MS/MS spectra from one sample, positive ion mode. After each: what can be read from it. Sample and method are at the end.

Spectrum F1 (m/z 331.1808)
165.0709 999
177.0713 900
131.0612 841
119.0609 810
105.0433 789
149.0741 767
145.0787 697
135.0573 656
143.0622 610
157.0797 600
Low-mass fragments fit 119.0609 C7H7N2+. Retention time: 2.7 min.

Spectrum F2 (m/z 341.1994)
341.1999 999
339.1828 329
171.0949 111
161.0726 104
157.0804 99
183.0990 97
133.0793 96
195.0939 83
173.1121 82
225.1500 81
Unknown. Retention time: 2.7 min.

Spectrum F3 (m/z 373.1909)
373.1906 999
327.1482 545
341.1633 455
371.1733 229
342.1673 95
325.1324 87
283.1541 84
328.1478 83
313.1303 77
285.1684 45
Ranked ion formulas (unconfirmed): C16H29N4O4S+ 0.18. Mass differences fit CH4O to 341.1633, C2H6O to 327.1482. Retention time: 2.7 min.

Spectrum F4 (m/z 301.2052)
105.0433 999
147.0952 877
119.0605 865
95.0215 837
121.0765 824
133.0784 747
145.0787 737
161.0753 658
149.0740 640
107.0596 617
No confident match or formula. Retention time: 2.7 min.

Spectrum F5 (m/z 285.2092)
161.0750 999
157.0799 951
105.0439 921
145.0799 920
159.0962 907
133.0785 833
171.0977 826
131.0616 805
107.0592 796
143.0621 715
No annotation. Retention time: 2.7 min.

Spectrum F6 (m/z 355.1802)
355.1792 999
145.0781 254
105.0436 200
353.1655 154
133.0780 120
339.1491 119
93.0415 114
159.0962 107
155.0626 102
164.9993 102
Unassigned. Retention time: 2.7 min.

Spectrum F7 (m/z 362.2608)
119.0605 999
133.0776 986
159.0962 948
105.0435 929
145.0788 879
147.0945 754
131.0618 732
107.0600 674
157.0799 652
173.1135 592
Low-mass fragments fit 119.0605 C7H7N2+, 107.0600 C6H7N2+. Retention time: 2.8 min.

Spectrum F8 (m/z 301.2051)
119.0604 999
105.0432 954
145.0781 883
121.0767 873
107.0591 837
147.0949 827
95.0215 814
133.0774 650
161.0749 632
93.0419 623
Unknown. Retention time: 2.8 min.

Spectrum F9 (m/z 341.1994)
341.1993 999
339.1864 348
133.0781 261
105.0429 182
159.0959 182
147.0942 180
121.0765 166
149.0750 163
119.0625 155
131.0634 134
Unassigned. Retention time: 2.8 min.

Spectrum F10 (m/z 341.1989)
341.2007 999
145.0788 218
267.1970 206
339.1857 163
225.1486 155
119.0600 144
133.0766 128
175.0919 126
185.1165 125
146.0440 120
Mass differences fit C2H2O3 to 267.1970. Low-mass fragments fit 119.0600 C7H7N2+. Retention time: 2.8 min.

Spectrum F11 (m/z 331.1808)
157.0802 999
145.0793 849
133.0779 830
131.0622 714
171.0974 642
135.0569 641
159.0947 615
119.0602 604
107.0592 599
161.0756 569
Low-mass fragments fit 119.0602 C7H7N2+. Retention time: 2.8 min.

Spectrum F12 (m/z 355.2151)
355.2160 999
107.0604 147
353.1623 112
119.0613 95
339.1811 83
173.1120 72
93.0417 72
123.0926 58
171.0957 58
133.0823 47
Low-mass fragments fit 107.0604 C6H7N2+. Retention time: 2.8 min.

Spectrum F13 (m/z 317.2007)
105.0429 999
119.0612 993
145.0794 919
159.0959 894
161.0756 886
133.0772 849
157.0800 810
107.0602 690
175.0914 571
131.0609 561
Low-mass fragments fit 107.0602 C6H7N2+. Retention time: 2.8 min.

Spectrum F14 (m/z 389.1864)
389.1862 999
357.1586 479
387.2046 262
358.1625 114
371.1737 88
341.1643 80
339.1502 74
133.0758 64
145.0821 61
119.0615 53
Tentative composition C24H25N2O3+. Retention time: 2.8 min.

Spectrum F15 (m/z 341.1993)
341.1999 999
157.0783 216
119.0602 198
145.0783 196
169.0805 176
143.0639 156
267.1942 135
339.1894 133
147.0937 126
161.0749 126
Low-mass fragments fit 119.0602 C7H7N2+. Retention time: 2.8 min.

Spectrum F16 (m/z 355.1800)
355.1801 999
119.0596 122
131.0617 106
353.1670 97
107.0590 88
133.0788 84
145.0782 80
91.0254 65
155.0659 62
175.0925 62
No confident match or formula. Retention time: 2.9 min.

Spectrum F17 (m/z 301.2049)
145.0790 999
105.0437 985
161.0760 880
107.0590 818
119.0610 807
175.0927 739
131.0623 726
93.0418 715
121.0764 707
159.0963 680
Unassigned. Retention time: 2.9 min.

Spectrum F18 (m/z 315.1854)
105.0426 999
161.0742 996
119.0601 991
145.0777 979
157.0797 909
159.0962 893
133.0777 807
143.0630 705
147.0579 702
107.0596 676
Low-mass fragments fit 119.0601 C7H7N2+. Retention time: 2.9 min.

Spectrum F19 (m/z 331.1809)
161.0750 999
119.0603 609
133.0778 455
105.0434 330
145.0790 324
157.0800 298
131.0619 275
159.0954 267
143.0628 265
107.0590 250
Low-mass fragments fit 119.0603 C7H7N2+. Retention time: 2.9 min.

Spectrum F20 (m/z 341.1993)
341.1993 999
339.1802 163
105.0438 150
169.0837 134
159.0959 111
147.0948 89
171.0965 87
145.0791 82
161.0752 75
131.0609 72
Not annotated. Retention time: 3.0 min.

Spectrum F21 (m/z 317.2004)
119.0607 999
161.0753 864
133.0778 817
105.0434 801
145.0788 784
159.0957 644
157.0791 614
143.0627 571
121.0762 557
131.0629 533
Low-mass fragments fit 119.0607 C7H7N2+. Retention time: 3.0 min.

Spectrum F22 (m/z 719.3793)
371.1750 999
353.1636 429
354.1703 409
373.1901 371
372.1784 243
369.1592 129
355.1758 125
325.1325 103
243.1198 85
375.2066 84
Ranked ion formulas (unconfirmed): C34H59N2O12S+ 0.20. Retention time: 3.0 min.

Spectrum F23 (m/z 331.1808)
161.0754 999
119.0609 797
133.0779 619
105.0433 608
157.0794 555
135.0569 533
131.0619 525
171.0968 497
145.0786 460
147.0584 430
Low-mass fragments fit 119.0609 C7H7N2+. Retention time: 3.0 min.

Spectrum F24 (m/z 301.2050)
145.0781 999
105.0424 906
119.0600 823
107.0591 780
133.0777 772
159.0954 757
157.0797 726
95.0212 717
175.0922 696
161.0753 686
Not annotated. Retention time: 3.0 min.

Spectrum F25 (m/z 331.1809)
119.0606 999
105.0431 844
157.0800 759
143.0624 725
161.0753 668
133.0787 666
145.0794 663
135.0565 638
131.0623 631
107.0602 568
Low-mass fragments fit 119.0606 C7H7N2+, 107.0602 C6H7N2+. Retention time: 3.0 min.

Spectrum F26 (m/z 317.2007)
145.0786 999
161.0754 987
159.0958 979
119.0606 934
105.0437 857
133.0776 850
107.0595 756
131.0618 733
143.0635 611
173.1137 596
Low-mass fragments fit 119.0606 C7H7N2+. Retention time: 3.0 min.

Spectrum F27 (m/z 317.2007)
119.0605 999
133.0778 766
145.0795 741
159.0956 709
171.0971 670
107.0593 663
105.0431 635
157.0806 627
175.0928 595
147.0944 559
Low-mass fragments fit 119.0605 C7H7N2+. Retention time: 3.0 min.

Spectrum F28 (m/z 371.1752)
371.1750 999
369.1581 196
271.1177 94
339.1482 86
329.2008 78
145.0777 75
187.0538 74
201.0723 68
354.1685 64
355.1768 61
Mass differences fit CH4O to 339.1482. Retention time: 3.0 min.

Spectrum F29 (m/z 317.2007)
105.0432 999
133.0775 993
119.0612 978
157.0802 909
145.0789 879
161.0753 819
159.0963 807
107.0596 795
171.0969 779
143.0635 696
No annotation. Retention time: 3.1 min.

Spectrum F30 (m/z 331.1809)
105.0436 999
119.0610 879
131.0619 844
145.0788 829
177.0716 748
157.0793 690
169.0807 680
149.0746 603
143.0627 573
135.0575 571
Low-mass fragments fit 119.0610 C7H7N2+. Retention time: 3.1 min.

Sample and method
Species: Sarcophyton glaucum
Acquired on: maXis
This injection: extract: dichloromethane-methanol (1:1); genotype: clade D; material: soft coral tissue, dried; latitude and longitude as deposited: 7.21 N, 134.38 E; method: C18 reverse phase, ESI positive, maXis
Title: Sarcophyton coral samples from Palau
Accession: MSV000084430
